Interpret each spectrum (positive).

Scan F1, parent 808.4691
STRONG, 50-100%: 67.0551 [C5H7+] 79.0549 [C6H7+] 81.0342 [C5H5O+] 81.0706 [C6H9+] 91.0548 [C7H7+] 93.0705 [C7H9+]
MEDIUM, 10-50%: 57.0344 [C3H5O+] 69.0707 [C5H9+] 83.0498 [C5H7O+] 83.0862 [C6H11+] 85.0290 [C4H5O2+] 95.0497 [C6H7O+] 95.0861 [C7H11+] 97.0655 [C6H9O+] 105.0703 [C8H9+] 107.0859 [C8H11+] 109.1016 [C8H13+] 119.0859 [C9H11+] 121.1015 [C9H13+] 131.0857 [C10H11+] 133.1013 [C10H13+] 147.1169 [C11H15+] 193.1225 [C12H17O2+] 211.1328 [C12H19O3+] 229.1435 [C12H21O4+] 267.1593 [C15H23O4+] 269.1747 [C15H25O4+] 275.2007 [C18H27O2+] 285.1697 [C15H25O5+] 301.1652 [C15H25O6+] 349.2374 [C21H33O4+] 439.2694 [C24H39O7+] 479.2999 [C27H43O7+] 495.2962 [C27H43O8+] 559.3630 575.3576
Best ion formula, uncertain: C39H70NO16+. (p = 0.56). Energy setting: 27.5.

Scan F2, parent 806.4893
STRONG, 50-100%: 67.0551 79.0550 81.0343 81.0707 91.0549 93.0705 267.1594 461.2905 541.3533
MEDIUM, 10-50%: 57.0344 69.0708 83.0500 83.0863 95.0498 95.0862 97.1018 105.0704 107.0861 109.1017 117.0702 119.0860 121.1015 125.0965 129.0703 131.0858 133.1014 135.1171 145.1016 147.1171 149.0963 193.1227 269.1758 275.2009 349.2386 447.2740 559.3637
Fragments with one fitting formula: 149.0963 C10H13O+, 147.1171 C11H15+, 145.1016 C11H13+, 135.1171 C10H15+, 133.1014 C10H13+, 131.0858 C10H11+, 129.0703 C10H9+, 125.0965 C8H13O+, 121.1015 C9H13+, 119.0860 C9H11+, 117.0702 C9H9+, 109.1017 C8H13+, 107.0861 C8H11+, 105.0704 C8H9+, 97.1018 C7H13+, 95.0862 C7H11+, 95.0498 C6H7O+, 93.0705 C7H9+, 91.0549 C7H7+, 83.0863 C6H11+, 83.0500 C5H7O+, 81.0707 C6H9+, 81.0343 C5H5O+, 79.0550 C6H7+. Often a marker: 91.0549 (benzyl or tropylium); isomers are possible. Energy setting: 27.5.

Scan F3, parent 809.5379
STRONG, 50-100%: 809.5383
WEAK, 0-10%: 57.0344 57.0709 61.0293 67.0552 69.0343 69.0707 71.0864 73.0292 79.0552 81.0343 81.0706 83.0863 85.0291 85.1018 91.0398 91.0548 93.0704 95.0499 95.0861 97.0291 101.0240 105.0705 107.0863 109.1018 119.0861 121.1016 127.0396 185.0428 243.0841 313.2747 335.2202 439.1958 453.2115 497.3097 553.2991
Fragments with one fitting formula: 127.0396 C6H7O3+, 121.1016 C9H13+, 119.0861 C9H11+, 109.1018 C8H13+, 107.0863 C8H11+, 105.0705 C8H9+, 101.0240 C4H5O3+, 97.0291 C5H5O2+, 95.0861 C7H11+, 95.0499 C6H7O+, 93.0704 C7H9+, 91.0548 C7H7+, 91.0398 C3H7O3+, 85.1018 C6H13+, 85.0291 C4H5O2+, 83.0863 C6H11+, 81.0706 C6H9+, 73.0292 C3H5O2+, 69.0343 C4H5O+. Often a marker: 91.0548 (benzyl or tropylium); isomers are possible. Energy setting: 27.5.

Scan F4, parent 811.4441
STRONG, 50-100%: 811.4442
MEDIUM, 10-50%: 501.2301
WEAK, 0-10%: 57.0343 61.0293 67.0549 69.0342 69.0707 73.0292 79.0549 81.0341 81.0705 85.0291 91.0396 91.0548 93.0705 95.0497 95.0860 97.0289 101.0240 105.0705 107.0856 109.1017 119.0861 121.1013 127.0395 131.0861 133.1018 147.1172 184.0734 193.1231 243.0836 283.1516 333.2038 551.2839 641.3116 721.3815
Fragments with one fitting formula: 147.1172 C11H15+, 133.1018 C10H13+, 131.0861 C10H11+, 127.0395 C6H7O3+, 121.1013 C9H13+, 119.0861 C9H11+, 109.1017 C8H13+, 107.0856 C8H11+, 105.0705 C8H9+, 101.0240 C4H5O3+, 97.0289 C5H5O2+, 95.0860 C7H11+, 95.0497 C6H7O+, 93.0705 C7H9+, 91.0548 C7H7+, 91.0396 C3H7O3+, 85.0291 C4H5O2+, 81.0705 C6H9+, 81.0341 C5H5O+, 79.0549 C6H7+, 69.0342 C4H5O+, 67.0549 C5H7+. Often a marker: 91.0548 (benzyl or tropylium); isomers are possible. Energy setting: 27.5.

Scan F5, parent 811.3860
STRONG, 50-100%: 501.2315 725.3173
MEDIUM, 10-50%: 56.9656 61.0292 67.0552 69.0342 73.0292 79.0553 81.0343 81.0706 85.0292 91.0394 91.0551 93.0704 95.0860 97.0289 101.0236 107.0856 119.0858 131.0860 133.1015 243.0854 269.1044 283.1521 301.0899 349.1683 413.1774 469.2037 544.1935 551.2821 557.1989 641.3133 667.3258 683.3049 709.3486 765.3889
Fragments with one fitting formula: 133.1015 C10H13+, 131.0860 C10H11+, 119.0858 C9H11+, 107.0856 C8H11+, 101.0236 C4H5O3+, 97.0289 C5H5O2+, 95.0860 C7H11+, 93.0704 C7H9+, 91.0551 C7H7+, 91.0394 C3H7O3+, 85.0292 C4H5O2+, 81.0706 C6H9+, 69.0342 C4H5O+. Often a marker: 91.0551 (benzyl or tropylium); isomers are possible. Energy setting: 27.5.

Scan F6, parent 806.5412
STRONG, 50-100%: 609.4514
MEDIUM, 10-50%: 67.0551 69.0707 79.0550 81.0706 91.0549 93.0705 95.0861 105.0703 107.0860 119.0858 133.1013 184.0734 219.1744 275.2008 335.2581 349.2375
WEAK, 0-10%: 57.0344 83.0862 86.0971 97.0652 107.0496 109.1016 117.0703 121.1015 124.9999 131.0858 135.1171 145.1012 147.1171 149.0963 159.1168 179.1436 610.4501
Fragments with one fitting formula: 149.0963 C10H13O+, 147.1171 C11H15+, 145.1012 C11H13+, 135.1171 C10H15+, 133.1013 C10H13+, 131.0858 C10H11+, 121.1015 C9H13+, 119.0858 C9H11+, 117.0703 C9H9+, 109.1016 C8H13+, 107.0860 C8H11+, 107.0496 C7H7O+, 105.0703 C8H9+, 97.0652 C6H9O+, 95.0861 C7H11+, 93.0705 C7H9+, 91.0549 C7H7+, 86.0971 C5H12N+, 81.0706 C6H9+, 79.0550 C6H7+. Often a marker: 91.0549 (benzyl or tropylium); isomers are possible. Energy setting: 27.5.

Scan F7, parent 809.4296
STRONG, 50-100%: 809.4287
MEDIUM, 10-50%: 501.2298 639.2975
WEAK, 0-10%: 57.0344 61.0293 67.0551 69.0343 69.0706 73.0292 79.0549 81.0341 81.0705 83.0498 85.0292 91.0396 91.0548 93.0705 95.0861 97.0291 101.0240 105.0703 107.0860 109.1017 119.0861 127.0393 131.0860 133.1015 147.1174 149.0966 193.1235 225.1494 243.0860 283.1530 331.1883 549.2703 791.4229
Fragments with one fitting formula: 149.0966 C10H13O+, 147.1174 C11H15+, 133.1015 C10H13+, 131.0860 C10H11+, 127.0393 C6H7O3+, 119.0861 C9H11+, 109.1017 C8H13+, 107.0860 C8H11+, 105.0703 C8H9+, 101.0240 C4H5O3+, 97.0291 C5H5O2+, 95.0861 C7H11+, 93.0705 C7H9+, 91.0548 C7H7+, 91.0396 C3H7O3+, 85.0292 C4H5O2+, 83.0498 C5H7O+, 81.0705 C6H9+, 81.0341 C5H5O+, 79.0549 C6H7+, 69.0706 C5H9+. Often a marker: 91.0548 (benzyl or tropylium); isomers are possible. Energy setting: 27.5.

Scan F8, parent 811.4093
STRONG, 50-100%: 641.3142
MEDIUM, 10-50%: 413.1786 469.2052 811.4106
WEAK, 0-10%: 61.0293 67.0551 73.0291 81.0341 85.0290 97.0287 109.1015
Fragments with one fitting formula: 109.1015 C8H13+, 97.0287 C5H5O2+, 85.0290 C4H5O2+. Energy setting: 27.5.

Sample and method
Source given for the study: Camellia sinensis
MS platform: Q Exactive
Data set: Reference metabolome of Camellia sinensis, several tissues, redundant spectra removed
